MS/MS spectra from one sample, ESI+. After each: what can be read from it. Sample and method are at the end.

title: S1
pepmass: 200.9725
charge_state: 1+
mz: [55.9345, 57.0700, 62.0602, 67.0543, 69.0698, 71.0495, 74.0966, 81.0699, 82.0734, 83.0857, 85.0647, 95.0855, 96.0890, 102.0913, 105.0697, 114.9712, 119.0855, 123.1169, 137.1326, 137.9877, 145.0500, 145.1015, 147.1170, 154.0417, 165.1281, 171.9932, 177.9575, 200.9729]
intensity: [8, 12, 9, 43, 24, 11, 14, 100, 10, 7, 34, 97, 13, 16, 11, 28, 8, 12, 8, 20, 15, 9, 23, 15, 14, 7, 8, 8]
Precursor loses C3H2O3 to 114.9712. Elutes at 4.8 min. CE 30.

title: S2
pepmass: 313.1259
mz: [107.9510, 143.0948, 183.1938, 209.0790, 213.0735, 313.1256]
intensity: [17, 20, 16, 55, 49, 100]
ann: [null, null, null, "C9H14NaO4+", "C8H14NaO5+", "C13H22NaO7+ (precursor)"]
Best ion formula, uncertain: C13H22NaO7+. (p = 0.89). Elutes at 4.8 min. CE 30.
Chance of each structure for C13H22O7 [M+Na]+: COC(=O)CC(C)OC(=O)CC(C)OC(=O)CC(C)O, p=0.41; not listed, p=0.59

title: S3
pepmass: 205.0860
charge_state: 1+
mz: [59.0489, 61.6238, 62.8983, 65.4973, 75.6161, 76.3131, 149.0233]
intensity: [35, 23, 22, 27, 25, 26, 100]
ann: ["C3H7O+", null, null, null, null, null, "C8H5O3+ loss of C4H8"]
The ion is C12H13O3+. (p = 1.00). Elutes at 4.8 min. CE 30.
Chance of each structure for C12H14O4 [M+H-H2O]+: Monobutyl phthalate, CCCCOC(=O)c1ccccc1C(=O)O, p=0.14; not listed, p=0.86

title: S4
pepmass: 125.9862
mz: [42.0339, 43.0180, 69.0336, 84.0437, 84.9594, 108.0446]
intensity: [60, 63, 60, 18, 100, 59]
Likely inorganic or metal-containing ion. A better scan would help confirm this. (p = 0.78). Elutes at 4.8 min. CE 30.

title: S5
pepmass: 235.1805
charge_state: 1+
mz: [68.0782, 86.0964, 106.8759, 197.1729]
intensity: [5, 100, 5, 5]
ann: [null, "C5H12N+", null, null]
Ion C14H23N2O+, likely [M+H]+ of C14H22N2O; structure open. (p = 0.88). Elutes at 4.9 min. CE 30.

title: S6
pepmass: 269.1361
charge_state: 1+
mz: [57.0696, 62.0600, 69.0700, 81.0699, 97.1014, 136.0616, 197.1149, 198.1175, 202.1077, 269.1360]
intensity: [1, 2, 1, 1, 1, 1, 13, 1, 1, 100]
ann: ["C4H9+", null, "C5H9+", "C6H9+", "C7H13+", null, "C9H18NaO3+ loss of C3H4O2", null, null, "C12H22NaO5+ (precursor)"]
Best ion formula, uncertain: C12H22NaO5+. (p = 0.61). Elutes at 4.9 min. CE 30.

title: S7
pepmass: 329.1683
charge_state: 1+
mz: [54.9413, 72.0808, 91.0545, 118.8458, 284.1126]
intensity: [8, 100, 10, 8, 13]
ann: [null, "C4H10N+", "C7H7+", null, null]
Ion C19H25N2OS+, likely [M+H]+ of C19H24N2OS; structure open. (p = 0.86). Elutes at 4.9 min. CE 30.

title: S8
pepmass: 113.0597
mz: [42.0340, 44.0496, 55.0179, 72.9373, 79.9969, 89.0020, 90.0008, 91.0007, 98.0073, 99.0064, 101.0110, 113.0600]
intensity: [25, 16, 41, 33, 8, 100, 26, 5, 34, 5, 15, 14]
Small ions: 55.0179 C3H3O+, 44.0496 C2H6N+, 42.0340 C2H4N+. Elutes at 4.9 min. CE 30.

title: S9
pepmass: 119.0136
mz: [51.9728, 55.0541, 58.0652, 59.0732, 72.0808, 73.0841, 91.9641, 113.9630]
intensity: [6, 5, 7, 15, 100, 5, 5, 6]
Unassigned. The spectrum may be mixed. Elutes at 4.9 min. CE 30.

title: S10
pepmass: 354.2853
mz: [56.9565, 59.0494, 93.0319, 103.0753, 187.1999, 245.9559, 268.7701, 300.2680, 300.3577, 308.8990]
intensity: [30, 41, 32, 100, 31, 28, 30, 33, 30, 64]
Best ion formula, uncertain: C17H40NO6+. A better scan would help confirm this. Some main peaks are unassigned, so the spectrum may be mixed. The spectrum may be mixed. Elutes at 4.9 min. CE 30.

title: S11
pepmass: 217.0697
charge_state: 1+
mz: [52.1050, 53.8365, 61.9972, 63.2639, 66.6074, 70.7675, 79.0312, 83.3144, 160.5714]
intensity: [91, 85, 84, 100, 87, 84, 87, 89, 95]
The ion is C8H10N4NaO2+. This ion alone may not settle the call. Some main peaks are unassigned, so the spectrum may be mixed. Elutes at 4.9 min. CE 30.

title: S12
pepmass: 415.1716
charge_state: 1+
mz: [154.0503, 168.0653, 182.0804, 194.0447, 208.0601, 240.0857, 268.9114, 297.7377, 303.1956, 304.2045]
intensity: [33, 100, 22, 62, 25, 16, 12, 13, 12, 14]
ann: ["C7H8NO3+", "C8H10NO3+", "C9H12NO3+", "C9H8NO4+", "C10H10NO4+", "C11H14NO5+", null, null, null, null]
Best ion formula, uncertain: C18H27N2O9+. This ion alone may not settle the call. (p = 0.67). Elutes at 4.9 min. CE 30.

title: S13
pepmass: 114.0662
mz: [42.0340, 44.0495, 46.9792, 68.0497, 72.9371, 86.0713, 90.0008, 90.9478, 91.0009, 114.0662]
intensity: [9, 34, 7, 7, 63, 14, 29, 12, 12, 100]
Best ion formula, uncertain: C4H8N3O+. This spectrum alone may not be enough to confirm it. The spectrum may be mixed. Elutes at 4.9 min. CE 30.

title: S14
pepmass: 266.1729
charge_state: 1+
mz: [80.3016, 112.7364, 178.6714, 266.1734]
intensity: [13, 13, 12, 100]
The ion is C13H25NNaO3+. This ion alone may not settle the call. Elutes at 4.9 min. CE 30.

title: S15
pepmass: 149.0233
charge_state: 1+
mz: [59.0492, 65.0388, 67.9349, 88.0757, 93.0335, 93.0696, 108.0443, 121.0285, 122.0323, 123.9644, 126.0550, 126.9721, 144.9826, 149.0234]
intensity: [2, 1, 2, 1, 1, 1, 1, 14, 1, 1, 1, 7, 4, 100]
The ion is C8H5O3+. Elutes at 5.0 min. CE 30.

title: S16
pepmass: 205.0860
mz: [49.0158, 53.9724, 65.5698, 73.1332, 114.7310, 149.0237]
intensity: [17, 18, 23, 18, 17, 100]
ann: [null, null, null, null, null, "C8H5O3+ loss of C4H8"]
The ion is C12H13O3+. (p = 0.95). Elutes at 5.0 min. CE 30.
Chance of each structure for C12H14O4 [M+H-H2O]+: Monobutyl phthalate, CCCCOC(=O)c1ccccc1C(=O)O, p=0.13; not listed, p=0.87

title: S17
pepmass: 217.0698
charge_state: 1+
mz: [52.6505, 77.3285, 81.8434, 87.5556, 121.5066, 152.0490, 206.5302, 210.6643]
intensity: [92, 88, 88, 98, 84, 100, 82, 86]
The ion is C8H10N4NaO2+. This ion alone may not settle the call. Some main peaks are unassigned, so the spectrum may be mixed. Elutes at 5.0 min. CE 30.

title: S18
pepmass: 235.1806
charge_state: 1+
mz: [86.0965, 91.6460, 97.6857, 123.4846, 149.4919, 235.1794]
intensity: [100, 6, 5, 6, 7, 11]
ann: ["C5H12N+", null, null, null, null, "C14H23N2O+ (precursor)"]
Ion C14H23N2O+, likely [M+H]+ of C14H22N2O; structure open. A better scan would help confirm this. (p = 0.80). Elutes at 5.0 min. CE 30.

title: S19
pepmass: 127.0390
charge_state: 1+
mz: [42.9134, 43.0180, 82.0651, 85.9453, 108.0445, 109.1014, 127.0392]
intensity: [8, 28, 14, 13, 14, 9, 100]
Best ion formula, uncertain: C6H7O3+. The spectrum may be mixed. Elutes at 5.0 min. CE 30.

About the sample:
Mass spectrometer: Thermo Orbitrap Exploris 120
Study design: Psychrophilic and thermophilic bacterial isolates from raw cow milk were re-inoculated into sterilized milk to profile their metabolites. The study asks how the two groups differ in metabolic signatures relevant to milk spoilage and safety. Each isolate has one run per ion mode.
Material: sterilized milk culture
Strain: isolate ER1
Method: positive ion mode
Group: thermophile
Treatment: thermophilic isolate inoculated, 55 C for 48 hours
Dataset: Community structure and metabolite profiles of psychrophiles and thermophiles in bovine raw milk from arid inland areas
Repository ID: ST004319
